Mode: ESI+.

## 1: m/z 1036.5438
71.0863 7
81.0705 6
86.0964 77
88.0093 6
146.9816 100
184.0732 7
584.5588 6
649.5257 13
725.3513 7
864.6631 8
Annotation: No formula scored well. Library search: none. Retention 456 s.

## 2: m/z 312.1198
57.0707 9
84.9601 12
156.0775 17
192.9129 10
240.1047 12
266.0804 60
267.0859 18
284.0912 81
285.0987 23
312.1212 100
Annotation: No formula scored well. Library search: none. Retention 221 s.

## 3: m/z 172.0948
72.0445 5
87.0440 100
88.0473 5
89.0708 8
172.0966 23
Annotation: Best ion formula, uncertain: C8H14NO3+. (p = 0.89). Retention 321 s.
Peak formulas, by exact mass: m/z 72.0445 C3H6NO+ (C5H8O2 lost) | m/z 87.0440 C4H7O2+ (C4H7NO lost) | m/z 172.0966 C8H14NO3+ precursor

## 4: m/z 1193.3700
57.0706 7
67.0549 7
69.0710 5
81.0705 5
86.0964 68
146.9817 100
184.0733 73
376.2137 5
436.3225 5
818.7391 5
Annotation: No formula scored well. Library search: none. Retention 401 s.

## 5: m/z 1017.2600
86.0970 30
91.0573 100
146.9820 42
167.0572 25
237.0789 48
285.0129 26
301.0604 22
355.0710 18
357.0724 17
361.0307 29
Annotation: No formula scored well. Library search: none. Retention 455 s.

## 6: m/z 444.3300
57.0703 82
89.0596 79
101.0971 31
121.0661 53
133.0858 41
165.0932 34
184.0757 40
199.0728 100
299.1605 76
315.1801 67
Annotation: No formula scored well. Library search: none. Retention 314 s.

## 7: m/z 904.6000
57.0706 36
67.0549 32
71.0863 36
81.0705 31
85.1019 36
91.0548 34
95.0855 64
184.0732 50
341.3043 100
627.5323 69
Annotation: No formula scored well. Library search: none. Retention 294 s.

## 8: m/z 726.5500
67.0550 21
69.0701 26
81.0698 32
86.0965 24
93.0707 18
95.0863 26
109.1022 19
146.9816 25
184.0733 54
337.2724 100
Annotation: No formula scored well. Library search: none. Retention 311 s.

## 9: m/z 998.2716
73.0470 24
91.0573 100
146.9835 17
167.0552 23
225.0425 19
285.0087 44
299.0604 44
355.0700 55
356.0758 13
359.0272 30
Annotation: Likely siloxane background ion. (p = 0.95). Retention 356 s.

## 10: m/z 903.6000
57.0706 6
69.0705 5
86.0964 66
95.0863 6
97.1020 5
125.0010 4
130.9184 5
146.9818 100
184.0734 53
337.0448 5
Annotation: No formula scored well. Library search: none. Retention 439 s.

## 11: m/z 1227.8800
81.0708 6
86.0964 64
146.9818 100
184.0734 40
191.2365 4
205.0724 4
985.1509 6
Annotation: No formula scored well. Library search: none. Retention 351 s.

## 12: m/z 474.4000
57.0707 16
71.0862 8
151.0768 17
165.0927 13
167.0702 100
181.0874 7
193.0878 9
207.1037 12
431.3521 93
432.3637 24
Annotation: No formula scored well. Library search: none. Retention 380 s.

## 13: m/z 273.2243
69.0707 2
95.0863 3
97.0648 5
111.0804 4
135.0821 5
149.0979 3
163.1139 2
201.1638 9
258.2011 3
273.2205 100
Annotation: No formula scored well. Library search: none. Retention 338 s.

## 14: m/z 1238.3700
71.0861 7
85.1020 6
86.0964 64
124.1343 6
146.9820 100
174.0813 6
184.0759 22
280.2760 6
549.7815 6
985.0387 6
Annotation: No formula scored well. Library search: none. Retention 388 s.

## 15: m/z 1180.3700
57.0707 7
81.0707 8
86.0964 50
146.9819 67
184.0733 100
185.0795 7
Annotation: No formula scored well. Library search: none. Retention 346 s.

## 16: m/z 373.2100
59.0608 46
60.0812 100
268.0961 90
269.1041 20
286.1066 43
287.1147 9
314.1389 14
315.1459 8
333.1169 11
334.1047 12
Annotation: No formula scored well. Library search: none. Retention 280 s.

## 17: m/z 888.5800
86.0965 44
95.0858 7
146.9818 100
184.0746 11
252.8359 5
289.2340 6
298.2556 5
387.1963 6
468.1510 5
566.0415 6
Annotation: No formula scored well. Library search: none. Retention 423 s.

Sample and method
Instrument: Q Exactive
Preparation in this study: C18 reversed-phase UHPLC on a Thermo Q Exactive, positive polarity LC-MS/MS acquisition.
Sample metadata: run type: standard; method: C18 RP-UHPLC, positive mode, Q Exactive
Study: ONR HumanStudy
MassIVE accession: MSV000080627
